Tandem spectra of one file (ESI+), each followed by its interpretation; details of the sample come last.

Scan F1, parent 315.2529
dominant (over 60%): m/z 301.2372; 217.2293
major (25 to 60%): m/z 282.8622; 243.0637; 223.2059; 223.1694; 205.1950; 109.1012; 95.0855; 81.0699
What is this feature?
Ion formula probably C18H35O4+. It comes off at 25.4 min.

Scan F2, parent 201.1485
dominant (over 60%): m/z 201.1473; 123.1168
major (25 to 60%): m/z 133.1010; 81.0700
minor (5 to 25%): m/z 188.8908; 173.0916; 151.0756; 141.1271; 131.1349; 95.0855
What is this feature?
C11H21O3+; most likely C11H20O3 as [M+H]+. No structure assigned. It comes off at 25.4 min.
Peaks:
m/z 81.0700 C6H9+
m/z 95.0855 C7H11+
m/z 123.1168 C9H15+
m/z 133.1010 C10H13+
m/z 141.1271 C9H17O+
m/z 201.1473 C11H21O3+ (precursor)

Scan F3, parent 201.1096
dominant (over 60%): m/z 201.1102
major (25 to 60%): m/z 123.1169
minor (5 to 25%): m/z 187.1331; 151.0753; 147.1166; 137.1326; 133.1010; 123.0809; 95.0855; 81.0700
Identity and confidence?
Ion formula probably C8H18NaO4+. This spectrum alone may not be enough to confirm it. It comes off at 25.4 min.

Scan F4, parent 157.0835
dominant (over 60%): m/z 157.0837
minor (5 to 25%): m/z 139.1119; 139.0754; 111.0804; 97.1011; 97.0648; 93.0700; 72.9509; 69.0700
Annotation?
Ion formula probably C6H14NaO3+. A better scan would help confirm this. It comes off at 25.5 min.

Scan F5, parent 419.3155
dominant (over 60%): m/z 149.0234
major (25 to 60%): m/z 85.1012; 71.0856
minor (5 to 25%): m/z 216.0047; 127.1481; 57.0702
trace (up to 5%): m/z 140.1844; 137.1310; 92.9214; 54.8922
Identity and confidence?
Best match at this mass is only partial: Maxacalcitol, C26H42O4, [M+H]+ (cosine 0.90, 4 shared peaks). Candidate ion formulas, none certain: C26H43O4+ (73% of fragment height). The first would be C26H42O4 as [M+H]+. Under C26H43O4+: main product ions: 149.0234 C8H5O3+, 127.1481 C9H19+, 85.1012 C6H13+, 71.0856 C5H11+, 57.0702 C4H9+. It comes off at 25.5 min.

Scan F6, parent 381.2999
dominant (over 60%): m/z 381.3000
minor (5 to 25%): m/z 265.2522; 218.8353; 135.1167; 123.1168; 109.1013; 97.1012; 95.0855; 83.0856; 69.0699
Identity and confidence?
Ion formula probably C23H41O4+. It comes off at 25.5 min.
Peaks:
m/z 69.0699 C5H9+
m/z 83.0856 C6H11+
m/z 95.0855 C7H11+
m/z 97.1012 C7H13+
m/z 109.1013 C8H13+
m/z 123.1168 C9H15+
m/z 135.1167 C10H15+
m/z 265.2522 C18H33O+
m/z 381.3000 C23H41O4+ (precursor)

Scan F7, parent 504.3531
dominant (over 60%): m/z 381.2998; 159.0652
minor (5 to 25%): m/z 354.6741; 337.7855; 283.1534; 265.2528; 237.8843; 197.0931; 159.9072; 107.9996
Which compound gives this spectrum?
C26H50NO8+; most likely C26H46O8 as [M+NH4]+. No structure assigned. It comes off at 25.6 min.
Peaks:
m/z 159.0652 C7H11O4+
m/z 265.2528 C18H33O+
m/z 381.2998 C23H41O4+

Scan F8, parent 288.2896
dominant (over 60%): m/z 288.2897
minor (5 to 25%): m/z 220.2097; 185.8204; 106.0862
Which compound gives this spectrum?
Ion formula probably C17H38NO2+. It comes off at 25.7 min.

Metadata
Source given for the study: environmental samples
Study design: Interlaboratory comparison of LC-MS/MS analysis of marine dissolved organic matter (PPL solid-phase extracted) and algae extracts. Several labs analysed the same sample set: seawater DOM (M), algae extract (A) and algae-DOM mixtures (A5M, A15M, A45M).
Material: algae extract 5% in marine DOM
Extract: PPL solid-phase extraction
Method: laboratory 24
Title: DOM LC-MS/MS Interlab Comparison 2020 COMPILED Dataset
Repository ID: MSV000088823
